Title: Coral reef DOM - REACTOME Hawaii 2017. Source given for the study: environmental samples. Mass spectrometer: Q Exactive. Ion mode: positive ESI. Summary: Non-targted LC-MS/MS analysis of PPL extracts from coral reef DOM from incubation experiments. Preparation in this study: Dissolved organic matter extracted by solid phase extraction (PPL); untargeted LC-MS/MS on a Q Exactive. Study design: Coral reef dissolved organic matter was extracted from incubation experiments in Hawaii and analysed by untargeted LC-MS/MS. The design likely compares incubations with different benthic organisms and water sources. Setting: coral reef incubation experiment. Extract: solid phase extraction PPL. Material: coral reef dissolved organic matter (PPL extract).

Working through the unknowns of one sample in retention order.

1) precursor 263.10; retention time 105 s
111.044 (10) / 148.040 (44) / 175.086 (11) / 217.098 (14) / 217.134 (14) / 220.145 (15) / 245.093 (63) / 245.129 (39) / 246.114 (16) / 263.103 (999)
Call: Fragments with one fitting formula: 111.044 C6H7O2+.

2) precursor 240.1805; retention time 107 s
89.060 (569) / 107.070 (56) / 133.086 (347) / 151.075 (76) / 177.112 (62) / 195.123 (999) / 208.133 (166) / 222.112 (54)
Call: Fragments with one fitting formula: 107.070 C4H11O3+.

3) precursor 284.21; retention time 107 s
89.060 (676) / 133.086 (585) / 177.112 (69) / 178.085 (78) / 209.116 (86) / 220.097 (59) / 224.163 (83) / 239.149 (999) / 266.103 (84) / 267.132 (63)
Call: No confident match or formula.

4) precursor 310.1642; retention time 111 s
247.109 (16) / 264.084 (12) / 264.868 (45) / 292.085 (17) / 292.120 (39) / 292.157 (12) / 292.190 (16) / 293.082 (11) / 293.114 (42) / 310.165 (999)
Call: Unknown.

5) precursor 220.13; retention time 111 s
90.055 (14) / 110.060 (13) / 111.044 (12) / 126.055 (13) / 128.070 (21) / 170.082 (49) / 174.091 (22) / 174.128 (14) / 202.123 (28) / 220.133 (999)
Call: Fragments with one fitting formula: 90.055 C3H8NO2+.

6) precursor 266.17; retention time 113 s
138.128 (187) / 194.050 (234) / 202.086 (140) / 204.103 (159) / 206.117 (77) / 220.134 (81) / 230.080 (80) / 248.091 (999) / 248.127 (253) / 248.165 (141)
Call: Fragments with one fitting formula: 138.128 C9H16N+.

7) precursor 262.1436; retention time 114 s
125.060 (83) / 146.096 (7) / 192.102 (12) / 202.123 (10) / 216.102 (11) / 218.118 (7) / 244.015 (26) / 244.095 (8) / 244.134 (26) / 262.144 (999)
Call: Fragments with one fitting formula: 146.096 C10H12N+, 125.060 C7H9O2+.

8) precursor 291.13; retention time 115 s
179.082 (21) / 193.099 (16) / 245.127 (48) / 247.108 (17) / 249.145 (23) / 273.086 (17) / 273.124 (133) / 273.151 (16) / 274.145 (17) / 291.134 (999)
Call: No confident match or formula.
